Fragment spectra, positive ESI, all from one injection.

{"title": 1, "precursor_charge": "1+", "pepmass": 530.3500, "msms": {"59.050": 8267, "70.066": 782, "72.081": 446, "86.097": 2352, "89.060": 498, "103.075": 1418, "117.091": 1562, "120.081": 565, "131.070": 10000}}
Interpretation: Formula candidates: C28H52NO6S+ (96% of fragment height); C31H48NO6+ (93% of fragment height). The first would be C28H51NO6S as [M+H]+. Under C28H52NO6S+: peaks explained: 131.070 C6H11O3+, 120.081 C8H10N+, 117.091 C6H13O2+, 103.075 C5H11O2+, 86.097 C5H12N+, 72.081 C4H10N+, 70.066 C4H8N+, 59.050 C3H7O+. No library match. RT 4.1 min.

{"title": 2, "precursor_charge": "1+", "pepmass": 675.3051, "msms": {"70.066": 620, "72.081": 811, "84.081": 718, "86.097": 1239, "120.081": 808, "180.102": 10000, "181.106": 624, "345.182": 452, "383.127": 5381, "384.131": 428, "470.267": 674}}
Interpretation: Fragments with one fitting formula: 120.081 C8H10N+, 86.097 C5H12N+, 84.081 C5H10N+, 72.081 C4H10N+, 70.066 C4H8N+. Formula candidates: C37H47N4O4S2+ (100% of fragment height). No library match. RT 4.0 min.

{"title": 3, "precursor_charge": "1+", "pepmass": 887.4396, "msms": {"56.050": [619, "C3H6N+"], "70.065": [5190, "C4H8N+"], "72.081": [10000, "C4H10N+"], "84.044": [732, "C4H6NO+"], "84.081": [1057, "C5H10N+"], "86.097": [6079, "C5H12N+"], "110.071": [643, "C5H8N3+"], "120.081": [1691, "C8H10N+"], "129.102": [2900, "C6H13N2O+"], "136.076": [1844, "C8H10NO+"], "137.060": [2847, "C8H9O2+"], "179.070": [959, "C10H11O3+"], "193.062": 484, "249.160": [640, "C14H21N2O2+"], "250.144": [8906, "C14H20NO3+"], "267.171": [5562, "C14H23N2O3+"], "326.303": [552, "C16H36N7+"], "611.503": 502}}
Interpretation: Tentative composition C38H63N8O16+. This scan alone may not settle the call. Estimated probability 0.65. RT 4.1 min.

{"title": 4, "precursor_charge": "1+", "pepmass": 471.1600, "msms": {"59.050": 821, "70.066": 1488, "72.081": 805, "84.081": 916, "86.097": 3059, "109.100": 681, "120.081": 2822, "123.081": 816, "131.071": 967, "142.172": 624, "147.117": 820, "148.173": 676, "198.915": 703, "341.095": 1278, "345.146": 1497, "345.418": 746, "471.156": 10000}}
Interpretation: Fragments with one fitting formula: 147.117 C11H15+, 131.071 C6H11O3+, 123.081 C8H11O+, 120.081 C8H10N+, 86.097 C5H12N+, 84.081 C5H10N+, 72.081 C4H10N+, 70.066 C4H8N+, 59.050 C3H7O+. Commonly read as 120.081 (phenylalanine immonium), 86.097 (leucine or isoleucine immonium), 84.081 (lysine or pipecolate immonium), though other structures fit. Formula candidates: C20H27N2O11+ (80% of fragment height). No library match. RT 4.1 min.

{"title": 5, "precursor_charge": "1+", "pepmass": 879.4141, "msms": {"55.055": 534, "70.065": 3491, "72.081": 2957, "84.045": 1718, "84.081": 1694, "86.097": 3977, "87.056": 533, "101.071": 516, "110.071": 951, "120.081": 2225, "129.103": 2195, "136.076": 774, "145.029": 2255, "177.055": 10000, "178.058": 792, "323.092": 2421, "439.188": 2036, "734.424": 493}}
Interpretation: Fragments with one fitting formula: 136.076 C8H10NO+, 129.103 C6H13N2O+, 120.081 C8H10N+, 110.071 C5H8N3+, 101.071 C4H9N2O+, 87.056 C3H7N2O+, 86.097 C5H12N+, 84.081 C5H10N+, 84.045 C4H6NO+, 72.081 C4H10N+, 70.065 C4H8N+, 55.055 C4H7+. Commonly read as 120.081 (phenylalanine immonium), 86.097 (leucine or isoleucine immonium), 84.081 (lysine or pipecolate immonium), though other structures fit. No formula scored well. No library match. RT 4.1 min.

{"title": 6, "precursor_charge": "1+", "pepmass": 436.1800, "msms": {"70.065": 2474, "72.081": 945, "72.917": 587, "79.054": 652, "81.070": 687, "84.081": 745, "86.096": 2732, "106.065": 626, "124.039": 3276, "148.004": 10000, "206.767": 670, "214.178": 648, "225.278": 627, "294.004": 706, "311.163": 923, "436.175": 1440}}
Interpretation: Fragments with one fitting formula: 124.039 C6H6NO2+, 106.065 C7H8N+, 86.096 C5H12N+, 84.081 C5H10N+, 81.070 C6H9+, 79.054 C6H7+, 72.081 C4H10N+, 70.065 C4H8N+. Commonly read as 86.096 (leucine or isoleucine immonium), 70.065 (proline immonium), though other structures fit. No formula scored well. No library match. RT 4.0 min.

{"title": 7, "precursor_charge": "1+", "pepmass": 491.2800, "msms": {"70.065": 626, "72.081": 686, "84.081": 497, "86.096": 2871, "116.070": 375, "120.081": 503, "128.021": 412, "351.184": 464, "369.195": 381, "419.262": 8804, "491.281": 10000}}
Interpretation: Fragments with one fitting formula: 120.081 C8H10N+, 86.096 C5H12N+, 84.081 C5H10N+, 72.081 C4H10N+, 70.065 C4H8N+. Commonly read as 86.096 (leucine or isoleucine immonium), though other structures fit. Formula candidates: C32H35N4O+ (94% of fragment height). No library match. RT 4.0 min.

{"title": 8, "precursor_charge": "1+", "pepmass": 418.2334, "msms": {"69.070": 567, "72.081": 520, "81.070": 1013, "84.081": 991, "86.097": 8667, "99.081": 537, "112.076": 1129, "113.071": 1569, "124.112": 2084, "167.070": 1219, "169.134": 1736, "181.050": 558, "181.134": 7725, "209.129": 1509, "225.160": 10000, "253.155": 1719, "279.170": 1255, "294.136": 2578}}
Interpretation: Fragments with one fitting formula: 169.134 C9H17N2O+, 124.112 C8H14N+, 113.071 C5H9N2O+, 99.081 C6H11O+, 86.097 C5H12N+, 84.081 C5H10N+, 81.070 C6H9+, 72.081 C4H10N+, 69.070 C5H9+. Commonly read as 86.097 (leucine or isoleucine immonium), though other structures fit. Formula candidates: C22H32N3O5+ (94% of fragment height). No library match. RT 4.0 min.

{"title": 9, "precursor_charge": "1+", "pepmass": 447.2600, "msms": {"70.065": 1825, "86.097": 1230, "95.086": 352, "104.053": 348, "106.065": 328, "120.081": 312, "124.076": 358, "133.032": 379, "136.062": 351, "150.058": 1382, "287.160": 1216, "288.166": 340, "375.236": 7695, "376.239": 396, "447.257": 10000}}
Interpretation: Fragments with one fitting formula: 86.097 C5H12N+, 70.065 C4H8N+. Commonly read as 86.097 (leucine or isoleucine immonium), 70.065 (proline immonium), though other structures fit. No formula scored well. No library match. RT 4.0 min.

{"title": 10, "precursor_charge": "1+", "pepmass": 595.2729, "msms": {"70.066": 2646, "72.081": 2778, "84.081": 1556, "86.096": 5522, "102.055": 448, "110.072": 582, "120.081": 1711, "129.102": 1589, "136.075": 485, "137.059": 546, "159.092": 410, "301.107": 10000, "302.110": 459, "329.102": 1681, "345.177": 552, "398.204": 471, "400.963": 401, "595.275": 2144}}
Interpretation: Fragments with one fitting formula: 120.081 C8H10N+, 86.096 C5H12N+, 84.081 C5H10N+, 72.081 C4H10N+, 70.066 C4H8N+. Commonly read as 120.081 (phenylalanine immonium), 86.096 (leucine or isoleucine immonium), 84.081 (lysine or pipecolate immonium), though other structures fit. No formula scored well. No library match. RT 4.0 min.

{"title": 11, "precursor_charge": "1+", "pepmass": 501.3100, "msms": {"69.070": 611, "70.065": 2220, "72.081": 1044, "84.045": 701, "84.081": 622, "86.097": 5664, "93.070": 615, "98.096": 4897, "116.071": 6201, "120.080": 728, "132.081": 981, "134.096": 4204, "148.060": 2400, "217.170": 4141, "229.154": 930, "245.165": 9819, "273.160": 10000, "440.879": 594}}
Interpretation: Fragments with one fitting formula: 134.096 C9H12N+, 132.081 C9H10N+, 120.080 C8H10N+, 116.071 C5H10NO2+, 98.096 C6H12N+, 93.070 C7H9+, 86.097 C5H12N+, 84.081 C5H10N+, 84.045 C4H6NO+, 72.081 C4H10N+, 70.065 C4H8N+, 69.070 C5H9+. Commonly read as 86.097 (leucine or isoleucine immonium), 70.065 (proline immonium), though other structures fit. Formula candidates: C32H41N2O3+ (87% of fragment height). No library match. RT 4.0 min.

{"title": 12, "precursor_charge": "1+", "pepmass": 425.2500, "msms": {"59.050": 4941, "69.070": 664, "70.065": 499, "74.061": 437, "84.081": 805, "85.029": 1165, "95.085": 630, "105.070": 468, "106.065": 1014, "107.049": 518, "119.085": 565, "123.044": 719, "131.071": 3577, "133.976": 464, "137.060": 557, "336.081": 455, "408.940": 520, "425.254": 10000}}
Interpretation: Fragments with one fitting formula: 131.071 C6H11O3+, 119.085 C9H11+, 107.049 C7H7O+, 106.065 C7H8N+, 105.070 C8H9+, 95.085 C7H11+, 85.029 C4H5O2+, 84.081 C5H10N+, 74.061 C3H8NO+, 70.065 C4H8N+, 69.070 C5H9+, 59.050 C3H7O+. Commonly read as 84.081 (lysine or pipecolate immonium), though other structures fit. No formula scored well. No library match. RT 4.0 min.

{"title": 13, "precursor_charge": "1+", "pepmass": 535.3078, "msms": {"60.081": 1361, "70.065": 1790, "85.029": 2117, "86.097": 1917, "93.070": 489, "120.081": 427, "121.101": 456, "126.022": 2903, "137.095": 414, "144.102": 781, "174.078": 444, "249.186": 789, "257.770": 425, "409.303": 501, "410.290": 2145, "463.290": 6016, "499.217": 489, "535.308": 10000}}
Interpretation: Fragments with one fitting formula: 144.102 C7H14NO2+, 121.101 C9H13+, 120.081 C8H10N+, 93.070 C7H9+, 86.097 C5H12N+, 85.029 C4H5O2+, 70.065 C4H8N+, 60.081 C3H10N+. Commonly read as 86.097 (leucine or isoleucine immonium), 85.029 (the acylcarnitine marker), 70.065 (proline immonium), though other structures fit. No formula scored well. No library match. RT 4.1 min.

{"title": 14, "precursor_charge": "1+", "pepmass": 432.2414, "msms": {"69.070": [7837, "C5H9+"], "81.070": [2264, "C6H9+"], "106.065": [7393, "C7H8N+"], "109.101": [2391, "C8H13+"], "114.037": [2493, "C5H8NS+"], "118.086": [3394, "C5H12NO2+"], "146.027": [3103, "C5H8NO2S+"], "160.043": [6333, "C6H10NO2S+"], "232.100": [2896, "C10H18NO3S+"], "240.105": [10000, "C12H18NO2S+"], "258.117": [6792, "C12H20NO3S+"], "286.110": [3049, "C13H20NO4S+"], "293.211": [5913, "C18H29O3+"], "304.121": [7163, "C13H22NO5S+"], "368.226": [4180, "C20H34NO3S+ (CH2O2 + H2O lost)"], "396.221": [2876, "C21H34NO4S+ (2 H2O lost)"], "414.231": [9556, "C21H36NO5S+ (H2O lost)"], "432.240": [9146, "C21H38NO6S+ (precursor)"]}}
Interpretation: C21H38NO6S+; most likely C21H37NO6S as [M+H]+. No structure assigned. Estimated probability 0.74. RT 4.1 min.

{"title": 15, "precursor_charge": "1+", "pepmass": 399.3227, "msms": {"69.070": [1723, "C5H9+"], "70.065": [3909, "C4H8N+"], "72.081": [10000, "C4H10N+"], "81.070": [3151, "C6H9+"], "86.097": [1120, "C5H12N+"], "93.070": [1148, "C7H9+"], "95.085": [1337, "C7H11+"], "98.060": [1074, "C5H8NO+"], "109.102": [1077, "C8H13+"], "121.101": [1031, "C9H13+"], "135.117": [1106, "C10H15+"], "161.132": [1162, "C12H17+"], "255.210": [1144, "C19H27+"], "257.190": 1173, "346.275": [1679, "C22H36NO2+ (2 H2O + NH3 lost)"], "363.301": [7032, "C22H39N2O2+ (2 H2O lost)"], "381.312": [9062, "C22H41N2O3+ (H2O lost)"], "399.322": [3543, "C22H43N2O4+ (precursor)"]}}
Interpretation: C22H43N2O4+; most likely C22H42N2O4 as [M+H]+. No structure assigned. Estimated probability 0.80. RT 4.0 min.

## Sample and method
Sample origin: Mus musculus
Acquired on: Q Exactive
Preparation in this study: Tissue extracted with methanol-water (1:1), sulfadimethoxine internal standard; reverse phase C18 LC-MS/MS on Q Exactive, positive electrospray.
Extract: methanol-water (1:1)
Method: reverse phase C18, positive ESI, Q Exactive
Study: ABX 3D Mouse Plates 1-16
